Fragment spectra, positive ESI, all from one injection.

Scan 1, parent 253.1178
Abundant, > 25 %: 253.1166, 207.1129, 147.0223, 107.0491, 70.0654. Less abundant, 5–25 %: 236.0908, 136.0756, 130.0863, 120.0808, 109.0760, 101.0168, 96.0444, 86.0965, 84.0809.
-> Ion formula C12H17N2O4+; adduct and structure open. (p = 0.98). Retention 0.5 min.
Structure candidates for C12H16N2O4 [M+H]+, most likely first: CC(N)C(=O)NC(Cc1ccc(O)cc1)C(=O)O: 6%; NC(CCC(=O)NCc1ccc(O)cc1)C(=O)O: 5%; not listed: 89%
Annotated peaks: 70.0654 = C4H8N+; 84.0809 = C5H10N+; 86.0965 = C5H12N+; 96.0444 = C5H6NO+; 107.0491 = C7H7O+; 109.0760 = C6H9N2+; 120.0808 = C8H10N+; 130.0863 = C6H12NO2+; 136.0756 = C8H10NO+; 207.1129 = C11H15N2O2+ (CH2O2 lost); 236.0908 = C12H14NO4+ (NH3 lost); 253.1166 = precursor

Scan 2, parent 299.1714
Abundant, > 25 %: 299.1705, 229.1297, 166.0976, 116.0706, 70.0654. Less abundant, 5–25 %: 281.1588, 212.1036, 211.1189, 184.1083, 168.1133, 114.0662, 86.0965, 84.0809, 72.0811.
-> Ion C13H23N4O4+, likely [M+H]+ of C13H22N4O4; structure open. Likely class: Carboxylic acids and derivatives. (p = 0.85). Retention 0.6 min.
Structure candidates for C13H22N4O4 [M+H]+, most likely first: CCCC(=O)NC(CCCN=C1NC(=O)C(C)N1)C(=O)O (in silico): 17%; not listed: 83%
Annotated peaks: 70.0654 = C4H8N+; 72.0811 = C4H10N+; 84.0809 = C5H10N+; 86.0965 = C5H12N+; 114.0662 = C4H8N3O+; 116.0706 = C5H10NO2+; 166.0976 = C8H12N3O+; 168.1133 = C8H14N3O+; 184.1083 = C8H14N3O2+; 211.1189 = C9H15N4O2+ (C4H8O2 lost); 212.1036 = C9H14N3O3+ (C4H9NO lost); 229.1297 = C9H17N4O3+ (C4H6O lost); 299.1705 = precursor

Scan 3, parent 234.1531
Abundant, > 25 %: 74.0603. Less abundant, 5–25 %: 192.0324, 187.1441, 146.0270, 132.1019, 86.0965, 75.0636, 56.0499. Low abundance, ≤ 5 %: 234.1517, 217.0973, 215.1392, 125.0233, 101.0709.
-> Tentatively Ile-Thr, CCC(C)C(N)C(=O)NC(C(=O)O)C(C)O or a related isomer (C10H20N2O4, [M+H]+). What was isolated is the M+1 isotope of that ion. (p = 0.50). Retention 0.6 min.

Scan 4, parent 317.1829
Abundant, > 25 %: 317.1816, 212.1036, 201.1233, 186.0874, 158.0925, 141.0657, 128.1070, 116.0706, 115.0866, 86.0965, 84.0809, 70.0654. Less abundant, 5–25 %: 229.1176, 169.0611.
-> Ion C13H25N4O5+, likely [M+H]+ of C13H24N4O5; structure open. (p = 0.88). Retention 0.6 min.
Annotated peaks: 70.0654 = C4H8N+; 84.0809 = C5H10N+; 86.0965 = C5H12N+; 115.0866 = C5H11N2O+; 116.0706 = C5H10NO2+; 128.1070 = C7H14NO+; 141.0657 = C6H9N2O2+; 158.0925 = C6H12N3O2+; 169.0611 = C7H9N2O3+; 186.0874 = C7H12N3O3+; 201.1233 = C9H17N2O3+; 212.1036 = C9H14N3O3+; 229.1176 = C10H17N2O4+ (C3H8N2O lost); 317.1816 = precursor

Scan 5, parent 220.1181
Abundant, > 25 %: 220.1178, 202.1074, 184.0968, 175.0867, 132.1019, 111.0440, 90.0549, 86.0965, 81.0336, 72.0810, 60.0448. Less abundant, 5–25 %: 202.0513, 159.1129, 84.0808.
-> [M+H]+ of C9H17NO5, probably pantothenic acid, CC(C)(CO)C(O)C(=O)NCCC(=O)O. (p = 0.80). Retention 0.6 min.
Structure candidates for C9H17NO5 [M+H]+, most likely first: pantothenic acid, CC(C)(CO)C(O)C(=O)NCCC(=O)O: 80%; not listed: 20%
Annotated peaks: 60.0448 = C2H6NO+; 72.0810 = C4H10N+; 81.0336 = C5H5O+; 84.0808 = C5H10N+; 86.0965 = C5H12N+; 90.0549 = C3H8NO2+; 111.0440 = C6H7O2+; 132.1019 = C6H14NO2+ (C3H4O3 lost); 184.0968 = C9H14NO3+ (2 H2O lost); 202.1074 = C9H16NO4+ (H2O lost); 220.1178 = precursor

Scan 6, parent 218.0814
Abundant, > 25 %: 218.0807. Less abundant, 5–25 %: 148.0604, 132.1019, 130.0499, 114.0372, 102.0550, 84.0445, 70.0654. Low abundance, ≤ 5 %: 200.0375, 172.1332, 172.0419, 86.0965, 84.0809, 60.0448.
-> By mass alone: 84.0445 C4H6NO+, 70.0654 C4H8N+, 60.0448 C2H6NO+. Often a marker: 84.0445 (glutamate or glutamine fragment), 70.0654 (proline immonium); isomers are possible. Formula: undetermined. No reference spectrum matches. Retention 0.6 min.

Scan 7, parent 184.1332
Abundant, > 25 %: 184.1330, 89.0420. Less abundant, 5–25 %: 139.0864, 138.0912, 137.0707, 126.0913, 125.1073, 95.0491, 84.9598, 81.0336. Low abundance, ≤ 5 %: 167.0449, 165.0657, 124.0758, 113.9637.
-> Best ion formula, uncertain: C10H18NO2+. Retention 0.6 min.

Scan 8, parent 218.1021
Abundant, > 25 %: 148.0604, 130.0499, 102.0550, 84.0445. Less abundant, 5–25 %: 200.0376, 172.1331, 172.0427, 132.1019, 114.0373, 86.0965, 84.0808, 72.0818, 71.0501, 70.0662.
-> Tentatively 2-(butanoylamino)pentanedioic acid, CCCC(=O)NC(CCC(=O)O)C(=O)O (C9H15NO5, [M+H]+). Likely class: Carboxylic acids and derivatives. A better scan would help confirm this. (p = 0.62). Retention 0.6 min.
Structure candidates for C9H15NO5 [M+H]+, most likely first: 2-(butanoylamino)pentanedioic acid, CCCC(=O)NC(CCC(=O)O)C(=O)O: 62%; not listed: 38%
Annotated peaks: 84.0445 = C4H6NO+; 84.0808 = C5H10N+; 86.0965 = C5H12N+; 102.0550 = C4H8NO2+; 130.0499 = C5H8NO3+ (C4H8O2 lost); 132.1019 = C6H14NO2+ (C3H2O3 lost); 148.0604 = C5H10NO4+ (C4H6O lost)

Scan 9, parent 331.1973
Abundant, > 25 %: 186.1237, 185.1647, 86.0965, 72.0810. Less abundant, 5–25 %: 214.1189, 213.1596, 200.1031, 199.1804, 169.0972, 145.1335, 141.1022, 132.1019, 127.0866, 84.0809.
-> Tentatively Asn-Val-Val, CC(C)C(NC(=O)C(NC(=O)C(N)CC(N)=O)C(C)C)C(=O)O or a related isomer (C14H26N4O5, [M+H]+). Likely class: Polypeptides. (p = 0.52). Retention 0.7 min.
Structure candidates for C14H26N4O5 [M+H]+, most likely first: Asn-Val-Val, CC(C)C(NC(=O)C(NC(=O)C(N)CC(N)=O)C(C)C)C(=O)O: 37%; not listed: 63%
Annotated peaks: 72.0810 = C4H10N+; 84.0809 = C5H10N+; 86.0965 = C5H12N+; 127.0866 = C6H11N2O+; 132.1019 = C6H14NO2+; 141.1022 = C7H13N2O+; 145.1335 = C7H17N2O+; 169.0972 = C8H13N2O2+; 185.1647 = C10H21N2O+; 186.1237 = C8H16N3O2+; 199.1804 = C11H23N2O+; 200.1031 = C8H14N3O3+; 213.1596 = C11H21N2O2+; 214.1189 = C9H16N3O3+

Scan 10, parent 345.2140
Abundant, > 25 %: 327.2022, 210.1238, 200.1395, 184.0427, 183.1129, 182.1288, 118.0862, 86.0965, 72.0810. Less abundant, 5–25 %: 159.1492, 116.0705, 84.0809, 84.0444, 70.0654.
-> Tentatively Gln-Val-Val, CC(C)C(NC(=O)C(NC(=O)C(N)CCC(N)=O)C(C)C)C(=O)O or a related isomer (C15H28N4O5, [M+H]+). (p = 0.51). Retention 0.7 min.
Structure candidates for C15H28N4O5 [M+H]+, most likely first: Gln-Val-Val, CC(C)C(NC(=O)C(NC(=O)C(N)CCC(N)=O)C(C)C)C(=O)O: 39%; not listed: 61%
Annotated peaks: 70.0654 = C4H8N+; 72.0810 = C4H10N+; 84.0444 = C4H6NO+; 84.0809 = C5H10N+; 86.0965 = C5H12N+; 116.0705 = C5H10NO2+; 118.0862 = C5H12NO2+; 159.1492 = C8H19N2O+; 182.1288 = C9H16N3O+; 183.1129 = C9H15N2O2+; 200.1395 = C9H18N3O2+; 210.1238 = C10H16N3O2+; 327.2022 = C15H27N4O4+ (H2O lost)

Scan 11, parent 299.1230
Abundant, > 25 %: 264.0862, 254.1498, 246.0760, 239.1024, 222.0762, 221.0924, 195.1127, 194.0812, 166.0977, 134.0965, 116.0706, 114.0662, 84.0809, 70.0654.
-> Best ion formula, uncertain: C13H19N2O6+. A better scan would help confirm this. (p = 0.72). Retention 0.7 min.
Structure candidates for C13H15NO6 [M+NH4]+, most likely first: O=C(O)CCc1cc(O)c2n(c1=O)C(C(=O)O)CCC2: 10%; not listed: 90%
Annotated peaks: 70.0654 = C4H8N+; 84.0809 = C5H10N+; 116.0706 = C5H10NO2+; 134.0965 = C9H12N+; 194.0812 = C10H12NO3+; 195.1127 = C10H15N2O2+; 221.0924 = C11H13N2O3+ (C2H6O3 lost); 222.0762 = C11H12NO4+ (C2H7NO2 lost); 239.1024 = C11H15N2O4+ (C2H4O2 lost); 246.0760 = C13H12NO4+ (2 H2O + NH3 lost); 264.0862 = C13H14NO5+ (H2O + NH3 lost)

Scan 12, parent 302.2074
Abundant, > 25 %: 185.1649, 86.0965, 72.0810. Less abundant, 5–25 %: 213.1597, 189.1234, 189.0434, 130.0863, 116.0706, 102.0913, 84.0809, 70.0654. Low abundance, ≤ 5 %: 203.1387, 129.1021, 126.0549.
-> Tentatively Ile-Val-Ala, CCC(C)C(N)C(=O)NC(C(=O)NC(C)C(=O)O)C(C)C or a related isomer (C14H27N3O4, [M+H]+). (p = 0.50). Retention 0.7 min.
Structure candidates for C14H27N3O4 [M+H]+, most likely first: Ile-Val-Ala, CCC(C)C(N)C(=O)NC(C(=O)NC(C)C(=O)O)C(C)C: 24%; Val-Ile-Ala, CCC(C)C(NC(=O)C(N)C(C)C)C(=O)NC(C)C(=O)O: 4%; Leu-Val-Ala, CC(C)CC(N)C(=O)NC(C(=O)NC(C)C(=O)O)C(C)C: 3%; not listed: 69%
Annotated peaks: 70.0654 = C4H8N+; 72.0810 = C4H10N+; 84.0809 = C5H10N+; 86.0965 = C5H12N+; 102.0913 = C5H12NO+; 116.0706 = C5H10NO2+; 129.1021 = C6H13N2O+; 130.0863 = C6H12NO2+; 185.1649 = C10H21N2O+; 189.1234 = C8H17N2O3+; 203.1387 = C9H19N2O3+ (C5H9NO lost); 213.1597 = C11H21N2O2+ (C3H7NO2 lost)

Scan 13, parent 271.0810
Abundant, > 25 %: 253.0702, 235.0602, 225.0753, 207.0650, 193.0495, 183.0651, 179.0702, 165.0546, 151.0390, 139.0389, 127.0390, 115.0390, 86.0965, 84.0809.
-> Losses from the precursor: H2O to 253.0702, 2 H2O to 235.0602, CH2O2 to 225.0753, CH2O2 + H2O to 207.0650. By mass alone: 139.0389 C7H7O3+, 127.0390 C6H7O3+, 115.0390 C5H7O3+, 84.0809 C5H10N+. Often a marker: 84.0809 (lysine or pipecolate immonium); isomers are possible. Formula: undetermined. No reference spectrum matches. Retention 0.7 min.

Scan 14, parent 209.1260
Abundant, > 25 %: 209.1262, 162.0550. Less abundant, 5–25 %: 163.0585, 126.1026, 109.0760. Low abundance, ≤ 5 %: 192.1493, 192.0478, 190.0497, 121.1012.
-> Ion formula C9H18N2NaO2+; adduct and structure open. Another ion of the same compound would help confirm this. Retention 0.7 min.

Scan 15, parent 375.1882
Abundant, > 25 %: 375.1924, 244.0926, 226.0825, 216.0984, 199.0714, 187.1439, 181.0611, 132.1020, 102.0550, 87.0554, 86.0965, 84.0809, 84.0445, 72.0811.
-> Tentatively Asn-Glu-Ile, CCC(C)C(NC(=O)C(CCC(=O)O)NC(=O)C(N)CC(N)=O)C(=O)O or a related isomer (C15H26N4O7, [M+H]+). (p = 0.52). Retention 0.7 min.
Structure candidates for C15H26N4O7 [M+H]+, most likely first: Asn-Glu-Ile, CCC(C)C(NC(=O)C(CCC(=O)O)NC(=O)C(N)CC(N)=O)C(=O)O: 34%; Asn-Glu-Leu, CC(C)CC(NC(=O)C(CCC(=O)O)NC(=O)C(N)CC(N)=O)C(=O)O: 3%; not listed: 63%
Annotated peaks: 72.0811 = C4H10N+; 84.0445 = C4H6NO+; 84.0809 = C5H10N+; 86.0965 = C5H12N+; 87.0554 = C3H7N2O+; 102.0550 = C4H8NO2+; 132.1020 = C6H14NO2+; 181.0611 = C8H9N2O3+; 187.1439 = C9H19N2O2+; 199.0714 = C8H11N2O4+; 216.0984 = C8H14N3O4+; 226.0825 = C9H12N3O4+; 244.0926 = C9H14N3O5+

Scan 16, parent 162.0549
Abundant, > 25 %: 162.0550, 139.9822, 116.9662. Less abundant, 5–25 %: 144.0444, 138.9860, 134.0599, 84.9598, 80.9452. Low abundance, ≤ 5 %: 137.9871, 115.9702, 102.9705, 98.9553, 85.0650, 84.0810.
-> Reads as magnesium adduct ion (MgC3H12N3OS+). (p = 0.56). Retention 0.7 min.

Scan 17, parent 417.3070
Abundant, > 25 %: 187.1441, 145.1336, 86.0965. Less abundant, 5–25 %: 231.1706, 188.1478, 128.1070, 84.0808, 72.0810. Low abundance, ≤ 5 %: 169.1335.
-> By mass alone: 145.1336 C7H17N2O+, 128.1070 C7H14NO+, 86.0965 C5H12N+, 84.0808 C5H10N+, 72.0810 C4H10N+. Often a marker: 86.0965 (leucine or isoleucine immonium); isomers are possible. Formula candidates: C20H41N4O5+ 0.44. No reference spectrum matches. Retention 0.7 min.

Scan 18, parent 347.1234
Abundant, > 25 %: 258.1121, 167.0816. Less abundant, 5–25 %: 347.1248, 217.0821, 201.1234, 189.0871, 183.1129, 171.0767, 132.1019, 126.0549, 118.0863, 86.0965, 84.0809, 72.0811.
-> Ion C17H19N2O6+, likely [M+H]+ of C17H18N2O6; structure open. (p = 0.73). Retention 0.7 min.
Annotated peaks: 72.0811 = C4H10N+; 84.0809 = C5H10N+; 86.0965 = C5H12N+; 118.0863 = C5H12NO2+; 126.0549 = C6H8NO2+; 167.0816 = C8H11N2O2+; 171.0767 = C7H11N2O3+; 183.1129 = C9H15N2O2+; 189.0871 = C7H13N2O4+; 217.0821 = C8H13N2O5+; 258.1121 = C15H16NO3+ (C2H3NO3 lost); 347.1248 = precursor

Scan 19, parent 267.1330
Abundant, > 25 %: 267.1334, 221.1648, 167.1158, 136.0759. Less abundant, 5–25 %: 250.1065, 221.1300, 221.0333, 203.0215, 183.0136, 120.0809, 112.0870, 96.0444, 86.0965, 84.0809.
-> Best ion formula, uncertain: C13H19N2O4+. A better scan would help confirm this. (p = 0.83). Retention 0.8 min.
Annotated peaks: 84.0809 = C5H10N+; 86.0965 = C5H12N+; 96.0444 = C5H6NO+; 120.0809 = C8H10N+; 136.0759 = C8H10NO+; 250.1065 = C13H16NO4+ (NH3 lost); 267.1334 = precursor

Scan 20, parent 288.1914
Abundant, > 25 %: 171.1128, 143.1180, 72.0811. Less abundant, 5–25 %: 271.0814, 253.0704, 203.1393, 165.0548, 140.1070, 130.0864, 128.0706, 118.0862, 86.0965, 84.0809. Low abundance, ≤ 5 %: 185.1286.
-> Tentatively Ala-Val-Val, CC(N)C(=O)NC(C(=O)NC(C(=O)O)C(C)C)C(C)C or a related isomer (C13H25N3O4, [M+H]+). (p = 0.60). Retention 0.8 min.
Structure candidates for C13H25N3O4 [M+H]+, most likely first: Ala-Val-Val, CC(N)C(=O)NC(C(=O)NC(C(=O)O)C(C)C)C(C)C: 60%; not listed: 40%
Annotated peaks: 72.0811 = C4H10N+; 84.0809 = C5H10N+; 86.0965 = C5H12N+; 118.0862 = C5H12NO2+; 128.0706 = C6H10NO2+; 130.0864 = C6H12NO2+; 140.1070 = C8H14NO+; 143.1180 = C7H15N2O+; 171.1128 = C8H15N2O2+; 185.1286 = C9H17N2O2+; 203.1393 = C9H19N2O3+ (C4H7NO lost)

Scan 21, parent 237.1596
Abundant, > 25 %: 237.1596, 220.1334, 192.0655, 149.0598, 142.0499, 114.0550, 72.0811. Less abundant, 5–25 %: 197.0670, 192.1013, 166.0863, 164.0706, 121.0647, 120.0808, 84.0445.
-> Ion C13H21N2O2+, likely [M+H]+ of C13H20N2O2; structure open. (p = 0.82). Retention 0.8 min.
Structure candidates for C13H20N2O2 [M+H]+, most likely first: N-(4-aminobutyl)-3-(2-hydroxyphenyl)propanamide, NCCCCNC(=O)CCc1ccccc1O: 16%; N-(4-aminobutyl)-3-(4-hydroxyphenyl)propanimidic acid, NCCCCNC(=O)CCc1ccc(O)cc1: 12%; not listed: 72%
Annotated peaks: 72.0811 = C4H10N+; 84.0445 = C4H6NO+; 114.0550 = C5H8NO2+; 120.0808 = C8H10N+; 121.0647 = C8H9O+; 149.0598 = C9H9O2+ (C4H12N2 lost); 164.0706 = C9H10NO2+ (C4H11N lost); 166.0863 = C9H12NO2+ (C4H9N lost); 192.1013 = C11H14NO2+ (C2H7N lost); 220.1334 = C13H18NO2+ (NH3 lost); 237.1596 = precursor

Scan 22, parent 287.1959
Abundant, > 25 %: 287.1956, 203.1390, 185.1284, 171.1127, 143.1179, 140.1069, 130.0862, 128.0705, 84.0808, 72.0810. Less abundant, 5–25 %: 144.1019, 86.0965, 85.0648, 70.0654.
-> Ion C14H27N2O4+, likely [M+H]+ of C14H26N2O4; structure open. Likely class: Carboxylic acids and derivatives. (p = 0.72). Retention 0.8 min.
Annotated peaks: 70.0654 = C4H8N+; 72.0810 = C4H10N+; 84.0808 = C5H10N+; 85.0648 = C5H9O+; 86.0965 = C5H12N+; 128.0705 = C6H10NO2+; 130.0862 = C6H12NO2+; 140.1069 = C8H14NO+; 143.1179 = C7H15N2O+; 144.1019 = C7H14NO2+; 171.1127 = C8H15N2O2+; 185.1284 = C9H17N2O2+; 203.1390 = C9H19N2O3+ (C5H8O lost); 287.1956 = precursor

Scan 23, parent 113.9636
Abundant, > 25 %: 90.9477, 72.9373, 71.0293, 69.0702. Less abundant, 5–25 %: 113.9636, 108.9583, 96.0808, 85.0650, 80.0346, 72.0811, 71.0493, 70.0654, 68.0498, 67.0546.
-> Reads as iron adduct ion (FeC2H4NO+). (p = 0.97). Retention 0.8 min.

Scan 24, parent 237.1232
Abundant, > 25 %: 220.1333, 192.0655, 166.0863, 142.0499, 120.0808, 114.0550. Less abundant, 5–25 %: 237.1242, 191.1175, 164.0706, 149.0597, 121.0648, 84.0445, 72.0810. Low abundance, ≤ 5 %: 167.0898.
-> Tentatively Ala-phe, CC(N)C(=O)NC(Cc1ccccc1)C(=O)O or a related isomer (C12H16N2O3, [M+H]+). Likely class: Carboxylic acids and derivatives. (p = 0.51). Retention 0.8 min.
Structure candidates for C12H16N2O3 [M+H]+, most likely first: Ala-phe, CC(N)C(=O)NC(Cc1ccccc1)C(=O)O: 10%; not listed: 90%
Annotated peaks: 72.0810 = C4H10N+; 84.0445 = C4H6NO+; 114.0550 = C5H8NO2+; 120.0808 = C8H10N+; 121.0648 = C8H9O+; 142.0499 = C6H8NO3+ (C6H9N lost); 149.0597 = C9H9O2+ (C3H8N2O lost); 164.0706 = C9H10NO2+ (C3H7NO lost); 166.0863 = C9H12NO2+ (C3H5NO lost); 191.1175 = C11H15N2O+ (CH2O2 lost); 192.0655 = C10H10NO3+ (C2H7N lost); 237.1242 = precursor

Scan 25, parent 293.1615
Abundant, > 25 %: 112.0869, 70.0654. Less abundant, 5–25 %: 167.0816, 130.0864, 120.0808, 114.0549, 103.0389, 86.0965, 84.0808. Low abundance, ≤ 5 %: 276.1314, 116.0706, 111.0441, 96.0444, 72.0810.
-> Best ion formula, uncertain: C14H21N4O3+. (p = 0.58). Retention 0.9 min.
Annotated peaks: 70.0654 = C4H8N+; 84.0808 = C5H10N+; 86.0965 = C5H12N+; 96.0444 = C5H6NO+; 103.0389 = C4H7O3+; 112.0869 = C5H10N3+; 114.0549 = C5H8NO2+; 120.0808 = C8H10N+; 130.0864 = C6H12NO2+; 167.0816 = C8H11N2O2+

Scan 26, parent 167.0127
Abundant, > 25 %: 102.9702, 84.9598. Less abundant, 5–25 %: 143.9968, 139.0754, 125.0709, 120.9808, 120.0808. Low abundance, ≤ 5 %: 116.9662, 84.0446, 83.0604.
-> Reads as calcium adduct ion (CaC5H7N2O2+). (p = 0.83). Retention 0.9 min.

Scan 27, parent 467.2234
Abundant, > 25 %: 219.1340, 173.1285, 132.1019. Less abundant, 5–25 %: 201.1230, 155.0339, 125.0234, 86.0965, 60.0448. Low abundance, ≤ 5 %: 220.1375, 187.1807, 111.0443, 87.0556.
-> Formula candidates: C19H35N2O11+ 0.58. If right, neutral C19H34N2O11, [M+H]+. Under C19H35N2O11+: fragments: 219.1340 C9H19N2O4+, 201.1230 C9H17N2O3+, 173.1285 C8H17N2O2+, 155.0339 C7H7O4+, 132.1019 C6H14NO2+, 125.0234 C6H5O3+, 86.0965 C5H12N+, 60.0448 C2H6NO+. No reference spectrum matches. Retention 0.9 min.

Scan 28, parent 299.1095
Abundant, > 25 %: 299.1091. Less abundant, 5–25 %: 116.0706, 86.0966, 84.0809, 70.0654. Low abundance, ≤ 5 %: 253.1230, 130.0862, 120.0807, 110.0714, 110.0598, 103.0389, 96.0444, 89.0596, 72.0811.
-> By mass alone: 130.0862 C6H12NO2+, 120.0807 C8H10N+, 116.0706 C5H10NO2+, 103.0389 C4H7O3+, 96.0444 C5H6NO+, 89.0596 C4H9O2+, 86.0966 C5H12N+, 84.0809 C5H10N+, 72.0811 C4H10N+, 70.0654 C4H8N+. Often a marker: 120.0807 (phenylalanine immonium), 86.0966 (leucine or isoleucine immonium), 84.0809 (lysine or pipecolate immonium); isomers are possible. Formula: undetermined. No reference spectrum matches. Retention 0.9 min.

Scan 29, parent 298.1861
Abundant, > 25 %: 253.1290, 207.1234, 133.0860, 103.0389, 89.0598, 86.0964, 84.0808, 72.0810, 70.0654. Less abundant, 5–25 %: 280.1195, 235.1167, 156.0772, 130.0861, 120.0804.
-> Ion formula C12H28NO7+; adduct and structure open. A better scan would help confirm this. (p = 0.95). Retention 0.9 min.
Annotated peaks: 89.0598 = C4H9O2+; 103.0389 = C4H7O3+; 133.0860 = C6H13O3+; 207.1234 = C9H19O5+ (C3H9NO2 lost); 235.1167 = C10H19O6+ (C2H9NO lost); 253.1290 = C10H21O7+ (C2H7N lost)

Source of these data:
Organism: Homo sapiens
Mass spectrometer: Q Exactive
Material: stool
Method: C18 RP UHPLC positive, Q Exactive
Treatment: stored dry (no buffer)
Title: Neurogerm Core buffer-stored samples.
MassIVE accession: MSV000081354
